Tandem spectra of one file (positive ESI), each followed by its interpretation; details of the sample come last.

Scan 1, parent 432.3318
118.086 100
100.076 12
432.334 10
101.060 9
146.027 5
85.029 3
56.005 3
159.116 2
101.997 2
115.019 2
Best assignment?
Candidate ion formulas, none certain: C23H46NO6+ 0.78. Assuming C23H46NO6+: fragment formulas: 118.086 C5H12NO2+, 101.060 C5H9O2+, 100.076 C5H10NO+. RT 4.0 min.

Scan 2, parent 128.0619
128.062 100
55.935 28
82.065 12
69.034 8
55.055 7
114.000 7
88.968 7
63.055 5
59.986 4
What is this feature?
Reads as inorganic or metal-containing ion. A better scan would help confirm this. RT 4.0 min.

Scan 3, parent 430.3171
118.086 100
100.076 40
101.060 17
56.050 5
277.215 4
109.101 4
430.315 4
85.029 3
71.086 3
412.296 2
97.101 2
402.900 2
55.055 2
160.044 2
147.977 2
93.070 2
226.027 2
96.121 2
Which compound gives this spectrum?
Small ions: 118.086 C5H12NO2+, 101.060 C5H9O2+, 100.076 C5H10NO+. Candidate ion formulas, none certain: C23H44NO6+ 0.19. RT 4.1 min.

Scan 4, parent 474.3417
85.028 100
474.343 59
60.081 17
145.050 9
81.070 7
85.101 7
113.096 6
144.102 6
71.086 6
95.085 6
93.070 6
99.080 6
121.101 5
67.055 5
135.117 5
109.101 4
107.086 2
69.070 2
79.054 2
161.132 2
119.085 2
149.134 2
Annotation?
Tentatively the lipid CAR 18:1;O3 (C25H47NO7, [M+H]+). RT 4.1 min.
Annotated peaks: 60.081: C3H10N+; 67.055: C5H7+; 71.086: C5H11+; 81.070: C6H9+; 85.028: C4H5O2+; 85.101: C6H13+; 93.070: C7H9+; 95.085: C7H11+; 99.080: C6H11O+; 113.096: C7H13O+; 121.101: C9H13+; 135.117: C10H15+; 144.102: C7H14NO2+; 145.050: C6H9O4+; 474.343: C25H48NO7+ (precursor)

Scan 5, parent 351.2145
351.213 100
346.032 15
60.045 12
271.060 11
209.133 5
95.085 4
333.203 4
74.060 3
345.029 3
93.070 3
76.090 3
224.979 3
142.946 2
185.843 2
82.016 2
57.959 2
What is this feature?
Small ions: 95.085 C7H11+, 93.070 C7H9+, 74.060 C3H8NO+, 60.045 C2H6NO+. RT 4.2 min.

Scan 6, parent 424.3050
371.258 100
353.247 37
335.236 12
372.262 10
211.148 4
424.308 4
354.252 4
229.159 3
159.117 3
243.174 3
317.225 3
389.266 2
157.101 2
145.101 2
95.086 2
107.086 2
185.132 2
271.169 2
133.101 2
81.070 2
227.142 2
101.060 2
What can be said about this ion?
Likely 3-Dehydrocholic acid, CC(CCC(=O)O)C1CCC2C3C(O)CC4CC(=O)CCC4(C)C3CC(O)C12C or a close isomer (C24H38O5, [M+NH4]+). RT 4.2 min.
Ranked candidates for C24H38O5 [M+NH4]+: 3-Dehydrocholic acid, CC(CCC(=O)O)C1CCC2C3C(O)CC4CC(=O)CCC4(C)C3CC(O)C12C: 0.39; not listed: 0.61
Annotated peaks: 211.148: C16H19+; 335.236: C24H31O+; 353.247: C24H33O2+; 371.258: C24H35O3+; 424.308: C24H42NO5+ (precursor)

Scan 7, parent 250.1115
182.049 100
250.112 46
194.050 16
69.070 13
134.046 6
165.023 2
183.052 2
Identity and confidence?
Tentatively N-(3-methylbut-2-enyl)-2-methylsulfanyl-7H-purin-6-amine, CSc1nc(NCC=C(C)C)c2[nH]cnc2n1 (C11H15N5S, [M+H]+). RT 4.2 min.
Ranked candidates for C11H15N5S [M+H]+: N-(3-methylbut-2-enyl)-2-methylsulfanyl-7H-purin-6-amine, CSc1nc(NCC=C(C)C)c2[nH]cnc2n1: 0.62; not listed: 0.38
Annotated peaks: 69.070: C5H9+; 134.046: C5H4N5+; 182.049: C6H8N5S+; 194.050: C7H8N5S+; 250.112: C11H16N5S+ (precursor)

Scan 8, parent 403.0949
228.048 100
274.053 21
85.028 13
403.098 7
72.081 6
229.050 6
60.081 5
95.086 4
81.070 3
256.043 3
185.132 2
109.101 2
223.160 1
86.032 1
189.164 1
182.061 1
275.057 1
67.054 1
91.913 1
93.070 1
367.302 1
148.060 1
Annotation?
Best ion formula, uncertain: C19H19N2O6S+. A better scan would help confirm this. RT 4.2 min.
Annotated peaks: 60.081: C3H10N+; 72.081: C4H10N+; 85.028: C4H5O2+; 95.086: C7H11+; 228.048: C13H10NOS+; 274.053: C14H12NO3S+; 403.098: C19H19N2O6S+ (precursor)

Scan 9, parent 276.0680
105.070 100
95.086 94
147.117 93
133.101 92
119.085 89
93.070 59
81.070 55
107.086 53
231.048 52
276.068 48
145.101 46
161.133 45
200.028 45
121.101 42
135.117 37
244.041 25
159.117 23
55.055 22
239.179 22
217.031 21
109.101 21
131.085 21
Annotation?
Best ion formula, uncertain: C14H14NO3S+. A better scan would help confirm this. RT 4.2 min.
Annotated peaks: 55.055: C4H7+; 81.070: C6H9+; 93.070: C7H9+; 105.070: C8H9+; 107.086: C8H11+; 119.085: C9H11+; 131.085: C10H11+; 145.101: C11H13+; 200.028: C12H8OS+•; 217.031: C12H9O2S+; 231.048: C13H11O2S+; 276.068: C14H14NO3S+ (precursor)

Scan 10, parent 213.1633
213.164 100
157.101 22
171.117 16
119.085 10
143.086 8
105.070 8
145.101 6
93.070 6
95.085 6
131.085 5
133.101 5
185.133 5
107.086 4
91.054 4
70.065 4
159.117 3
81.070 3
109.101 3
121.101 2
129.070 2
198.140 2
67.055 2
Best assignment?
Precursor loses C2H4 to 185.133, C3H6 to 171.117, C4H8 to 157.101, C5H8 to 145.101. Small ions: 171.117 C13H15+, 159.117 C12H15+, 157.101 C12H13+, 145.101 C11H13+, 143.086 C11H11+, 133.101 C10H13+, 131.085 C10H11+, 129.070 C10H9+, 121.101 C9H13+, 119.085 C9H11+, 109.101 C8H13+, 107.086 C8H11+, 105.070 C8H9+, 95.085 C7H11+, 93.070 C7H9+, 91.054 C7H7+, 81.070 C6H9+, 67.055 C5H7+. RT 4.2 min.

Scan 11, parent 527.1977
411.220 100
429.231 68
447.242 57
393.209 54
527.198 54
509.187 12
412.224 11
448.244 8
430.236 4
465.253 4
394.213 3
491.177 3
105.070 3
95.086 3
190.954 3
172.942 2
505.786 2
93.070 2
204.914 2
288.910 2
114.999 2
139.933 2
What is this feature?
Precursor loses H2O to 509.187, SO3 to 447.242. RT 4.2 min.

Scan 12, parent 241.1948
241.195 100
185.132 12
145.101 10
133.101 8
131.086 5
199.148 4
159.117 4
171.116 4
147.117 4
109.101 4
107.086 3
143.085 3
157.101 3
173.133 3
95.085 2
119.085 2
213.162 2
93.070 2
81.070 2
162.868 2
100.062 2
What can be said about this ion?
C18H25+; most likely C18H28O2 as [M+H-2H2O]+. No structure assigned. RT 4.3 min.
Ranked candidates: 19 norandrosterone, CC12CCC3C4CCC(O)CC4CCC3C1CCC2=O as [M+H-2H2O]+: 0.25; CC1=C2CCC3C4=C(CCC3C2CC1)CC(O)CC4 as [M+H-H2O]+: 0.08; CC12CCC3C4=C(CCCC4)CCC3C1CCC2=O as [M+H-H2O]+: 0.03; not listed: 0.64
Annotated peaks: 81.070: C6H9+; 93.070: C7H9+; 95.085: C7H11+; 107.086: C8H11+; 109.101: C8H13+; 119.085: C9H11+; 131.086: C10H11+; 133.101: C10H13+; 143.085: C11H11+; 145.101: C11H13+; 147.117: C11H15+; 157.101: C12H13+; 159.117: C12H15+; 171.116: C13H15+; 173.133: C13H17+; 185.132: C14H17+; 199.148: C15H19+; 241.195: C18H25+ (precursor)

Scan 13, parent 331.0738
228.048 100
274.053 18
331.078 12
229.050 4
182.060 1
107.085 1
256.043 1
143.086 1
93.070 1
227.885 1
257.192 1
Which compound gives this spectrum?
Best ion formula, uncertain: C16H15N2O4S+. RT 4.4 min.
Ranked candidates for C16H14N2O4S [M+H]+: CC(C(=O)NCC(=O)O)c1ccc2oc(-c3cccs3)nc2c1 (in silico): 0.12; not listed: 0.88
Annotated peaks: 228.048: C13H10NOS+; 274.053: C14H12NO3S+; 331.078: C16H15N2O4S+ (precursor)

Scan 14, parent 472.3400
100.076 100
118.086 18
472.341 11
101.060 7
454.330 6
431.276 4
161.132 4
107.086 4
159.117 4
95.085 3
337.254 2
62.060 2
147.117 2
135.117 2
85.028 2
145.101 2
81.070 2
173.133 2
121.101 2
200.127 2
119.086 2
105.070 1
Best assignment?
Candidate ion formulas, none certain: C29H46NO4+ 0.84. Assuming C29H46NO4+: main product ions: 454.330 C29H44NO3+, 118.086 C5H12NO2+, 101.060 C5H9O2+, 100.076 C5H10NO+. RT 4.4 min.

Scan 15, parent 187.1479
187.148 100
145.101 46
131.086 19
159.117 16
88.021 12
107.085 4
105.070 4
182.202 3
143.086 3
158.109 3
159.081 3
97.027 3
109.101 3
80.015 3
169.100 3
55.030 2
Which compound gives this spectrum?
Composition C14H19+; not identified further. A better scan would help confirm this. RT 4.4 min.
Annotated peaks: 105.070: C8H9+; 107.085: C8H11+; 109.101: C8H13+; 131.086: C10H11+; 143.086: C11H11+; 145.101: C11H13+; 159.117: C12H15+; 187.148: C14H19+ (precursor)

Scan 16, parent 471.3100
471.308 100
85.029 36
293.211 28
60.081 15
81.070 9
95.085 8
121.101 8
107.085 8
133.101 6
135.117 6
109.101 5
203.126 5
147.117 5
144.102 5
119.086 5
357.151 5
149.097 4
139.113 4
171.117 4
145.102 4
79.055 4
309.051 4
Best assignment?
C29H43O5+; most likely C29H42O5 as [M+H]+. No structure assigned. A better scan would help confirm this. RT 4.4 min.
Annotated peaks: 79.055: C6H7+; 81.070: C6H9+; 85.029: C4H5O2+; 95.085: C7H11+; 107.085: C8H11+; 109.101: C8H13+; 119.086: C9H11+; 121.101: C9H13+; 133.101: C10H13+; 135.117: C10H15+; 145.102: C11H13+; 147.117: C11H15+; 171.117: C13H15+; 293.211: C18H29O3+; 471.308: C29H43O5+ (precursor)

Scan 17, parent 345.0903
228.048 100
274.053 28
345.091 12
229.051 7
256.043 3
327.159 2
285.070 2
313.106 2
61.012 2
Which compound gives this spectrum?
Candidate ion formulas, none certain: C17H17N2O4S+ 0.86. Top candidate: [M+H]+ of C17H16N2O4S. Assuming C17H17N2O4S+: assigned ions: 274.053 C14H12NO3S+, 228.048 C13H10NOS+. RT 4.4 min.

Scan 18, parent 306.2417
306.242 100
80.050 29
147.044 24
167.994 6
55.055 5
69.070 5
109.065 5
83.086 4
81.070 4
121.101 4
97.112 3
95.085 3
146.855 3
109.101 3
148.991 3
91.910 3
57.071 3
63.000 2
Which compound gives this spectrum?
Best ion formula, uncertain: C19H32NO2+. RT 4.4 min.
Ranked candidates for C19H32NO2 [M]+: 14-pyridin-1-ium-1-yltetradecanoic acid, O=C(O)CCCCCCCCCCCCC[n+]1ccccc1: 0.46; not listed: 0.54
Annotated peaks: 55.055: C4H7+; 57.071: C4H9+; 69.070: C5H9+; 80.050: C5H6N+; 81.070: C6H9+; 83.086: C6H11+; 95.085: C7H11+; 109.065: C7H9O+; 109.101: C8H13+; 121.101: C9H13+; 147.044: C9H7O2+; 306.242: C19H32NO2+ (precursor)

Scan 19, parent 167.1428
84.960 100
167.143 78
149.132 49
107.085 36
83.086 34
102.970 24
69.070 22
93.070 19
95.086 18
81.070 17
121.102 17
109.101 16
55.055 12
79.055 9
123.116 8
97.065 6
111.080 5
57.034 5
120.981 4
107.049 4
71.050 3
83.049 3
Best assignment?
Composition C11H19O+; not identified further. RT 4.4 min.
Annotated peaks: 55.055: C4H7+; 57.034: C3H5O+; 69.070: C5H9+; 79.055: C6H7+; 81.070: C6H9+; 83.086: C6H11+; 93.070: C7H9+; 95.086: C7H11+; 97.065: C6H9O+; 107.085: C8H11+; 109.101: C8H13+; 111.080: C7H11O+; 121.102: C9H13+; 123.116: C9H15+; 149.132: C11H17+; 167.143: C11H19O+ (precursor)

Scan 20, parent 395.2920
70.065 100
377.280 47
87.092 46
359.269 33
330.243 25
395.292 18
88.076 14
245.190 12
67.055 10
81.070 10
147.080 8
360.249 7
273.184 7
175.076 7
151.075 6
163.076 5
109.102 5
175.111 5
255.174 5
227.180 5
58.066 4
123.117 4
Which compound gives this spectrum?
C22H39N2O4+; most likely C22H38N2O4 as [M+H]+. No structure assigned. RT 4.5 min.
Annotated peaks: 58.066: C3H8N+; 67.055: C5H7+; 70.065: C4H8N+; 81.070: C6H9+; 87.092: C4H11N2+; 88.076: C4H10NO+; 109.102: C8H13+; 123.117: C9H15+; 147.080: C10H11O+; 151.075: C9H11O2+; 163.076: C10H11O2+; 175.076: C11H11O2+; 175.111: C12H15O+; 245.190: C17H25O+; 330.243: C21H32NO2+; 359.269: C22H35N2O2+; 377.280: C22H37N2O3+; 395.292: C22H39N2O4+ (precursor)

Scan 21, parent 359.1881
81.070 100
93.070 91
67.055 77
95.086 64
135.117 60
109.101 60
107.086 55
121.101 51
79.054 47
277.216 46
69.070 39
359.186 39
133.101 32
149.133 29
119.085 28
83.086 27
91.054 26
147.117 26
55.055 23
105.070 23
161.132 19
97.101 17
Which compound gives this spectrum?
Small ions: 161.132 C12H17+, 149.133 C11H17+, 147.117 C11H15+, 135.117 C10H15+, 133.101 C10H13+, 121.101 C9H13+, 119.085 C9H11+, 109.101 C8H13+, 107.086 C8H11+, 105.070 C8H9+, 97.101 C7H13+, 95.086 C7H11+, 93.070 C7H9+, 91.054 C7H7+, 83.086 C6H11+, 81.070 C6H9+, 79.054 C6H7+, 69.070 C5H9+, 67.055 C5H7+, 55.055 C4H7+. Candidate ion formulas, none certain: C18H31O5S+ 0.48; C21H28ClN2O+ 0.30. RT 4.5 min.

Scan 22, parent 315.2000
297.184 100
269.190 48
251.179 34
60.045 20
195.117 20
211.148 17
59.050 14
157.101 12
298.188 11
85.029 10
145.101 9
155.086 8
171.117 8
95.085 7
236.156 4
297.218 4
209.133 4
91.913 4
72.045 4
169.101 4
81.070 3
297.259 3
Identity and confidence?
Small ions: 95.085 C7H11+, 85.029 C4H5O2+, 60.045 C2H6NO+, 59.050 C3H7O+. RT 4.5 min.

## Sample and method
Sample origin: Mus musculus
Mass spectrometer: Q Exactive
Strain: C57BL/6N
Setting: normal light:dark cycle
Method: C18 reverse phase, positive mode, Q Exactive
Time: day 48
Material: feces
Social defeat: SHC
Latitude and longitude as deposited: 40.10 N, 107.25 W
Treatment: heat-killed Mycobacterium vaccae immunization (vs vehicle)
Study: ONR Primary - Stool
Tags: GNPS, stool, sleep, metabolomics
